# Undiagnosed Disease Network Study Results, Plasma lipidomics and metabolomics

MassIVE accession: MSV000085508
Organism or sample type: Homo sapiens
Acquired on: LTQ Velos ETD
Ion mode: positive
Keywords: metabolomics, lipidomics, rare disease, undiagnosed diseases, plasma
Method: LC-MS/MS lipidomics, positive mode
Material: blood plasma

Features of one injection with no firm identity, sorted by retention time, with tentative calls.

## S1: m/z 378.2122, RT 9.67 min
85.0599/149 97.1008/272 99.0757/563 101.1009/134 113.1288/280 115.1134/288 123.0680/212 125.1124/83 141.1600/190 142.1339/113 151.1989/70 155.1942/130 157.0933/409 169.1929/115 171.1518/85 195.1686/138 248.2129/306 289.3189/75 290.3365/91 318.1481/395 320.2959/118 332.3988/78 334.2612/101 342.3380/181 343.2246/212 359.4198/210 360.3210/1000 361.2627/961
Ion formula probably C17H32NO8+. A better scan would help confirm this.

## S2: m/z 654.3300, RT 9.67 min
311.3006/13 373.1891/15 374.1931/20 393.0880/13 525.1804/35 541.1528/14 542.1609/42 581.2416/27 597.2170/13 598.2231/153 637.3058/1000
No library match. Formula: undetermined. Losses from the precursor: NH3 to 637.3058.

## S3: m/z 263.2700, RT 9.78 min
95.0852/20 104.9923/105 109.1012/33 121.1013/27 123.0808/32 123.1169/33 132.1385/1000[C7H18NO+] 133.1014/19 135.1169/22 137.0966/31 146.1542/20 147.1163/20 149.1326/15 151.0755/18 161.1324/19 175.1120/23 175.1485/18 203.1068/36 205.0853/30 205.1221/20 217.1225/26 217.1594/35 221.1175/26 227.1432/18 245.1173/53 245.1541/92 245.1901/33 245.2269/104
Ion formula probably C14H35N2O2+. Estimated probability 0.74.

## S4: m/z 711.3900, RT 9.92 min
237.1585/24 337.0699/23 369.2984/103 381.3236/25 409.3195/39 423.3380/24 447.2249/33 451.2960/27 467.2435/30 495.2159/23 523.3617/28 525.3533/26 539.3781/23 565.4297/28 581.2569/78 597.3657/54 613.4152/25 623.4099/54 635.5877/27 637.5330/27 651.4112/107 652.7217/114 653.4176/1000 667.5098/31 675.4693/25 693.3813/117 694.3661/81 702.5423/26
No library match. Formula candidates: C43H53F2N4OS+, score 0.76. If right, neutral C43H52F2N4OS, [M+H]+. Assuming C43H53F2N4OS+: peaks explained: 694.3661 C43H50F2N3OS+, 693.3813 C43H51F2N4S+, 651.4112 C43H53F2N2O+, 369.2984 C23H42FS+. Losses from the precursor: H2O to 693.3813.

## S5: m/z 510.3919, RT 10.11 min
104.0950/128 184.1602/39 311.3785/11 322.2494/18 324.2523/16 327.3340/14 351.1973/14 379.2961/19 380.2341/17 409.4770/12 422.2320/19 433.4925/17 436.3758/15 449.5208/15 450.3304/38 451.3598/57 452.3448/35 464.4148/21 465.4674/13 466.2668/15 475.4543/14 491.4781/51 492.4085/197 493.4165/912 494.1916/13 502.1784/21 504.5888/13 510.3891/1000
Ion formula probably C26H57NO6P+. A better scan would help confirm this.

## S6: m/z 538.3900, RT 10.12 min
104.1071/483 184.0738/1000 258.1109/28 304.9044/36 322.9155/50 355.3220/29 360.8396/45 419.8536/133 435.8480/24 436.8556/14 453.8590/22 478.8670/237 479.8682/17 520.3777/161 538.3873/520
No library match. Formula candidates: C34H52NO4+, score 0.82. Assuming C34H52NO4+: fragments: 520.3777 C34H50NO3+, 104.1071 C5H14NO+.

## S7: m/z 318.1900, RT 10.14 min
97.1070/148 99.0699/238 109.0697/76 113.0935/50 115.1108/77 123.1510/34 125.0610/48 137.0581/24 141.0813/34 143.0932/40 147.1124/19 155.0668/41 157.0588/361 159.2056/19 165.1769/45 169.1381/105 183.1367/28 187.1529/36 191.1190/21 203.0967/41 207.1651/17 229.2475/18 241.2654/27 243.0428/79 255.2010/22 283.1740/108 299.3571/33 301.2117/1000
Ion formula C15H28NO6+; adduct and structure open. A better scan would help confirm this. Much of the strong signal is not assigned to this ion.

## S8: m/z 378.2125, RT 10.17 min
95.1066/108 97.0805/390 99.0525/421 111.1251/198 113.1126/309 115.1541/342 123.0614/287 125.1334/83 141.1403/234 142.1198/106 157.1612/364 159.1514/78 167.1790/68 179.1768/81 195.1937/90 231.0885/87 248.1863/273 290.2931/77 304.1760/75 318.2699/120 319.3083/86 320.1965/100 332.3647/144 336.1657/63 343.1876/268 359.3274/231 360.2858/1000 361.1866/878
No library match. Formula: undetermined. Losses from the precursor: NH3 to 361.1866. Small ions: 167.1790 C12H23+.

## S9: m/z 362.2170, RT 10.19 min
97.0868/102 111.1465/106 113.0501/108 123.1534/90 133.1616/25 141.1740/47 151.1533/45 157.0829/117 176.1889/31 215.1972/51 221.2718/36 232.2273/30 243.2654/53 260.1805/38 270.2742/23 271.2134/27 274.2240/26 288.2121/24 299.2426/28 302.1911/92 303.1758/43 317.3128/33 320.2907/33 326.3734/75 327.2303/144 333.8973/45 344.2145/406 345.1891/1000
Ion formula C17H32NO7+; adduct and structure open. A better scan would help confirm this.

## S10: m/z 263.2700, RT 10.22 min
95.0854/21 104.9922/174 109.0645/18 109.1010/24 121.1012/27 123.0803/31 123.1169/20 132.1384/1000[C7H18NO+] 135.1170/19 137.0960/25 146.1543/18 147.1176/17 149.1328/14 151.0760/15 151.1127/21 175.1120/26 203.1070/41 203.1434/19 205.0852/20 205.1216/18 217.1222/38 217.1592/40 221.1171/19 227.1433/22 245.1176/52 245.1536/82 245.1893/21 245.2267/74
Ion formula probably C14H35N2O2+. Estimated probability 0.74.

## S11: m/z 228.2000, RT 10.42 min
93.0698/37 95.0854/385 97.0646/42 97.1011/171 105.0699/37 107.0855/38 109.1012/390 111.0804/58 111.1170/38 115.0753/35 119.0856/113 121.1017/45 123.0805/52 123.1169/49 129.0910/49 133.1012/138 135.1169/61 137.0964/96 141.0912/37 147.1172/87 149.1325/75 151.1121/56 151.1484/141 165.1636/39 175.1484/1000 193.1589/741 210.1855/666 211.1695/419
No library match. Formula: undetermined.

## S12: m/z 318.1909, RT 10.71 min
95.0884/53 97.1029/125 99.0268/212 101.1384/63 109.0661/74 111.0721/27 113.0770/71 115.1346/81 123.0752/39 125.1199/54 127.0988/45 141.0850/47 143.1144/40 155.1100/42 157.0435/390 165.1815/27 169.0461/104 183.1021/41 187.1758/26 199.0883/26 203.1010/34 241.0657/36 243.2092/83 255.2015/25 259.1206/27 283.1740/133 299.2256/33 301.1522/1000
Ion formula probably C15H28NO6+.

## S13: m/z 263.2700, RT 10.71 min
95.0852/15 104.9923/158 109.0650/13 109.1012/24 111.0441/16 121.1012/16 123.0806/31 123.1168/21 132.1384/1000[C7H18NO+] 135.1173/14 137.0965/28 146.1547/18 149.1330/14 151.0762/17 151.1127/16 175.1119/15 203.1066/30 203.1429/15 205.0856/20 205.1222/20 217.1225/29 217.1591/40 221.1182/15 227.1433/16 245.1174/44 245.1537/90 245.1891/30 245.2263/56
Ion formula probably C14H35N2O2+. Estimated probability 0.74.

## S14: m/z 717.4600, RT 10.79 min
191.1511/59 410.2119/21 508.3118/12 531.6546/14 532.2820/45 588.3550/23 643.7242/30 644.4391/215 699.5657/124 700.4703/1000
Ion formula probably C42H61N4O6+. A better scan would help confirm this. Much of the strong signal is not assigned to this ion.

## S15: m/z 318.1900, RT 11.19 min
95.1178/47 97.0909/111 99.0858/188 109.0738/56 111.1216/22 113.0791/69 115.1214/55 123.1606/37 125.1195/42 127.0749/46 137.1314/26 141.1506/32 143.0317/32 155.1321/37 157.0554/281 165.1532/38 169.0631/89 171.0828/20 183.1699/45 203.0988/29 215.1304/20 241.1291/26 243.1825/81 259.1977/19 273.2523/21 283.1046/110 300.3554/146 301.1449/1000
Ion formula C15H28NO6+; adduct and structure open. A better scan would help confirm this. Much of the strong signal is not assigned to this ion.

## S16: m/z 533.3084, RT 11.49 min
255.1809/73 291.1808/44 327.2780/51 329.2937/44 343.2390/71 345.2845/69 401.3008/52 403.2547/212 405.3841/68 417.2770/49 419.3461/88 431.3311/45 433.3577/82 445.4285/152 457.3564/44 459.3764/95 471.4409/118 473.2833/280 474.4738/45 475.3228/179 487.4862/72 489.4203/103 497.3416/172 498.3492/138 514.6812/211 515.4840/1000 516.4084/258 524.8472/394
Ion formula probably C28H46NaO8+. A better scan would help confirm this.

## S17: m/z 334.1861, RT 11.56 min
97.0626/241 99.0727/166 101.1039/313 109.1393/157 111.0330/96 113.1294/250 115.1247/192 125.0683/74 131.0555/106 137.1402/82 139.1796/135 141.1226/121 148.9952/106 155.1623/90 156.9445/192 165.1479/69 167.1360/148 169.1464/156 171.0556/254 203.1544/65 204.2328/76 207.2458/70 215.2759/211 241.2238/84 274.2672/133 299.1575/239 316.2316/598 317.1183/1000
Ion formula C15H28NO7+; adduct and structure open. A better scan would help confirm this.

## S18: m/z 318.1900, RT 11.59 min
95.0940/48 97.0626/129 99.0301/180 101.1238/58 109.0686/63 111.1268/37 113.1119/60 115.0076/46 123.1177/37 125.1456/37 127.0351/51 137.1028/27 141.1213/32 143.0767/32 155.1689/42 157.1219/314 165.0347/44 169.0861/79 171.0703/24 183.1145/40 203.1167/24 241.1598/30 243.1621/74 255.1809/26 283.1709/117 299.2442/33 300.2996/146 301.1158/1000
Ion formula C15H28NO6+; adduct and structure open. A better scan would help confirm this. Much of the strong signal is not assigned to this ion.

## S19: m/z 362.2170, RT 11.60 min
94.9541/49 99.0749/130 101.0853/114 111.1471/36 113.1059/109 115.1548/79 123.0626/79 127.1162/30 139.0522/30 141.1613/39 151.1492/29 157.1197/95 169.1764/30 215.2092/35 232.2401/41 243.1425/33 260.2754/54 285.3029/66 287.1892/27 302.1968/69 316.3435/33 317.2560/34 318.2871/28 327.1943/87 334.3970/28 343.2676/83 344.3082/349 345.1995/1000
Ion formula C17H32NO7+; adduct and structure open. A better scan would help confirm this.
